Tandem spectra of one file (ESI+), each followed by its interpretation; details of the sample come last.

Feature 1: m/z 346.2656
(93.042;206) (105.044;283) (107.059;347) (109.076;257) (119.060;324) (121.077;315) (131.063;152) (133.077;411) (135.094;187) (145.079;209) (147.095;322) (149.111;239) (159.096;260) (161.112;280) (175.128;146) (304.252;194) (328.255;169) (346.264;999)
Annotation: Precursor loses H2O to 328.255. Fragments with one fitting formula: 119.060 C7H7N2+, 109.076 C6H9N2+. It comes off at 7.3 min.

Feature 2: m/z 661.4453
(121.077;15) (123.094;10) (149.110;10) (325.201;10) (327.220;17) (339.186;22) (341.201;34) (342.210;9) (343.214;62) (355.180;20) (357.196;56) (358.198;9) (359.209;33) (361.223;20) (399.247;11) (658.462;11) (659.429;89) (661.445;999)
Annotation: Unknown. It comes off at 7.3 min.

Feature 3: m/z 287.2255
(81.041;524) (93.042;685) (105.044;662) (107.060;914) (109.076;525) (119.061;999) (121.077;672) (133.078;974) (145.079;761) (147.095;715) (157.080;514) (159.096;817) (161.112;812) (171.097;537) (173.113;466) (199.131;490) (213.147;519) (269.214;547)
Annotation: Precursor loses H2O to 269.214. It comes off at 6.9 min.

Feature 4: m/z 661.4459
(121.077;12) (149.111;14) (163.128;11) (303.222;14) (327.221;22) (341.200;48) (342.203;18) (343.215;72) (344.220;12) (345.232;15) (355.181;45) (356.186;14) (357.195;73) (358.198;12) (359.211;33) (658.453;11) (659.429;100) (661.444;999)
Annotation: Unassigned. It comes off at 7.1 min.

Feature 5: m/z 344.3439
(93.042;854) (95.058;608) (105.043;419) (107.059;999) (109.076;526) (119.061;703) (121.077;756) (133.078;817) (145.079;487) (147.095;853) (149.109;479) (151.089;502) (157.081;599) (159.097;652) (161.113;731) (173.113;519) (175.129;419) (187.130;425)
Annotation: Fragments with one fitting formula: 119.061 C7H7N2+, 109.076 C6H9N2+. It comes off at 6.9 min.

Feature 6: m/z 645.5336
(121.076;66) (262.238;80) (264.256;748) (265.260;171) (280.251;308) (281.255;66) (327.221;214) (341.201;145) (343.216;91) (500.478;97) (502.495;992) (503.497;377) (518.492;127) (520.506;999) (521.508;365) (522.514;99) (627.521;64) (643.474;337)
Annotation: No annotation. It comes off at 7.0 min.

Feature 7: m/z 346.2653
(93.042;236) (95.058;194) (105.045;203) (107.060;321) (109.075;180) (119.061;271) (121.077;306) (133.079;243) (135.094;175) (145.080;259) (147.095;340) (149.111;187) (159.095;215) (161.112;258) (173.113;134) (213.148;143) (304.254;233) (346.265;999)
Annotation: Precursor loses C2H2O to 304.254. Fragments with one fitting formula: 119.061 C7H7N2+, 105.045 C6H5N2+. It comes off at 7.3 min.

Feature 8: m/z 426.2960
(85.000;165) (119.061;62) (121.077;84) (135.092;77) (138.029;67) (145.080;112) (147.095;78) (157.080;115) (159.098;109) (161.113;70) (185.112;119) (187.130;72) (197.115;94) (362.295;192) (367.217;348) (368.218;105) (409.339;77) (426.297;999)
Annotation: Fragments with one fitting formula: 138.029 C5H4N3O2+. It comes off at 6.9 min.

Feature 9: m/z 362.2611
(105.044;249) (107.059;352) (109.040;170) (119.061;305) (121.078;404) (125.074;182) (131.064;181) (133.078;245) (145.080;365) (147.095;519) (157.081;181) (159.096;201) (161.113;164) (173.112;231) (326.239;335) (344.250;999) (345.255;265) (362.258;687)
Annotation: Precursor loses H2O to 344.250, 2 H2O to 326.239. Fragments with one fitting formula: 119.061 C7H7N2+, 109.040 C5H5N2O+. It comes off at 7.3 min.

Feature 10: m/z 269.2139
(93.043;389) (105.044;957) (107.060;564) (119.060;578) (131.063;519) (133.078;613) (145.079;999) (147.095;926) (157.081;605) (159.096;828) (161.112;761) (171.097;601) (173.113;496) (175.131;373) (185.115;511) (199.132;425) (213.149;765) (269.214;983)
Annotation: No annotation. It comes off at 7.1 min.

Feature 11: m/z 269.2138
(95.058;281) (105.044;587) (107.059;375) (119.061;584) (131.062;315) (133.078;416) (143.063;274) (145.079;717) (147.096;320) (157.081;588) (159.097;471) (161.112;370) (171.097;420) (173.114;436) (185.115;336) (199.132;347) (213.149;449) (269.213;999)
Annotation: Unknown. It comes off at 7.2 min.

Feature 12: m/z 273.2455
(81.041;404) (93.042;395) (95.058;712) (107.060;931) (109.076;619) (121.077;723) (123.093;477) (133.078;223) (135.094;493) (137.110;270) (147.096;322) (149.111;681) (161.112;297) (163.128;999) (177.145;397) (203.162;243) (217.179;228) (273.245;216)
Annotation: Unknown. It comes off at 7.3 min.

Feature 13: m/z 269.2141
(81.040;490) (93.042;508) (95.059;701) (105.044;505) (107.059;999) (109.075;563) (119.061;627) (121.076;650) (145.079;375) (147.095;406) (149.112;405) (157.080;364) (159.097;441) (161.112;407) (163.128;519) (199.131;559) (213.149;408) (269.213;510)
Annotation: No confident match or formula. It comes off at 7.4 min.

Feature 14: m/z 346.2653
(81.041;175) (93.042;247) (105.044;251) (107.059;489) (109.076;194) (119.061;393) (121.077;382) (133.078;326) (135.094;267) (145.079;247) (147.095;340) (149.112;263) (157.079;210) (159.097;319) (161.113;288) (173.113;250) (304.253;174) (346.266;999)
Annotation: Precursor loses C2H2O to 304.253. Fragments with one fitting formula: 109.076 C6H9N2+. It comes off at 7.1 min.

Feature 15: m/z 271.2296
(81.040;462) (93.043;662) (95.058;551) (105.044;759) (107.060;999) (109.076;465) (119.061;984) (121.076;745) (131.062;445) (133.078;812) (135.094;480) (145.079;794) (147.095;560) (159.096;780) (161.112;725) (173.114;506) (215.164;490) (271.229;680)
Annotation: Unassigned. It comes off at 7.0 min.

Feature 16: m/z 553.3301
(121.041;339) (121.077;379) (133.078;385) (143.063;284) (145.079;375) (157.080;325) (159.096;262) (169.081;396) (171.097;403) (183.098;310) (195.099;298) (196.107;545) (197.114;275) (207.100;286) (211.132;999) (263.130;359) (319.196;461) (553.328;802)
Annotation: Unassigned. It comes off at 7.3 min.

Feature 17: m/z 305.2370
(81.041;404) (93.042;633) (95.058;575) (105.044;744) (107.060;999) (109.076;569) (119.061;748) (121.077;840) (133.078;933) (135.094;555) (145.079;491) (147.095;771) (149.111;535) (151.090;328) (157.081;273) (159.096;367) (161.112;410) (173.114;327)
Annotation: Unassigned. It comes off at 7.3 min.

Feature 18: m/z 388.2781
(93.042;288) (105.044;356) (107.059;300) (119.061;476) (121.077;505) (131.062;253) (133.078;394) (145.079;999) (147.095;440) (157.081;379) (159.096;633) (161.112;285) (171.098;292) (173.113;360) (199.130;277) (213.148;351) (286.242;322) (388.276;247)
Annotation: Fragments with one fitting formula: 105.044 C6H5N2+. It comes off at 6.9 min.

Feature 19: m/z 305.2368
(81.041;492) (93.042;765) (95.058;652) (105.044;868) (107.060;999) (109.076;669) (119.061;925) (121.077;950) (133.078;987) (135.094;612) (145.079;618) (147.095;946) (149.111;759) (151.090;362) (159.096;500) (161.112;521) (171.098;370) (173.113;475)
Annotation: No annotation. It comes off at 7.4 min.

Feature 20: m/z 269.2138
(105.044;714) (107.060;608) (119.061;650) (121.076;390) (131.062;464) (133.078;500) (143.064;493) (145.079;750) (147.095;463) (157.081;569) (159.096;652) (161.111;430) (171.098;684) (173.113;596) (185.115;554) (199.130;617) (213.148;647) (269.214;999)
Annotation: Unassigned. It comes off at 7.1 min.

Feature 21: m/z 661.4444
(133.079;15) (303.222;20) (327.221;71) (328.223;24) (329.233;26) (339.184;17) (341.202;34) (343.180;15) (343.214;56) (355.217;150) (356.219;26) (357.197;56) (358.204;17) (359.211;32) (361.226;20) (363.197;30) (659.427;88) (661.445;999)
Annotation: Unassigned. It comes off at 7.1 min.

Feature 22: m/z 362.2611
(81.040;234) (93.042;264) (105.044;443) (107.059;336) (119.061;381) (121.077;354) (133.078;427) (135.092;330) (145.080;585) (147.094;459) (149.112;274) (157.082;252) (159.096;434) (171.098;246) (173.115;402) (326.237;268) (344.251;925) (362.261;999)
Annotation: Precursor loses H2O to 344.251. Fragments with one fitting formula: 119.061 C7H7N2+. It comes off at 7.1 min.

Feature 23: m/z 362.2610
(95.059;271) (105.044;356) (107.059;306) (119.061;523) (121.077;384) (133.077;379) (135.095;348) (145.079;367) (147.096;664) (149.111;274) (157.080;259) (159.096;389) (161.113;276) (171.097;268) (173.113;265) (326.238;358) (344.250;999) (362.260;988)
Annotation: Precursor loses H2O to 344.250, 2 H2O to 326.238. Fragments with one fitting formula: 119.061 C7H7N2+. It comes off at 7.1 min.

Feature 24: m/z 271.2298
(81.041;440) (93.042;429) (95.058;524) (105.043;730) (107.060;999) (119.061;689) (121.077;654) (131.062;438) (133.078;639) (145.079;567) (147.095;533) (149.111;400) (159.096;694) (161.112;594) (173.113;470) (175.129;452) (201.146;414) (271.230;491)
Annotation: Unknown. It comes off at 7.0 min.

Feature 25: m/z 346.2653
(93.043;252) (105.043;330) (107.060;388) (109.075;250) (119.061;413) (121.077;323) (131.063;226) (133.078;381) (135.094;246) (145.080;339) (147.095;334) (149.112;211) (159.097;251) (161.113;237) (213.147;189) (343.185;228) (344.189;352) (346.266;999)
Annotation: Fragments with one fitting formula: 119.061 C7H7N2+, 109.075 C6H9N2+. It comes off at 7.2 min.

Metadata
Organism or sample type: Sarcophyton glaucum
Acquired on: maXis
Study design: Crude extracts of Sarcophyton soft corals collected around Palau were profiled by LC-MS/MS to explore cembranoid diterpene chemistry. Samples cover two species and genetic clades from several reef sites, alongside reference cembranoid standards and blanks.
Method: C18 reverse phase, ESI positive, maXis
Extract: dichloromethane-methanol (1:1)
Material: soft coral crude extract
Setting: Pinchers
Strain: S. glaucum clade D
Latitude and longitude as deposited: 7.34 N, 134.43 E
Data set: Sarcophyton coral samples from Palau
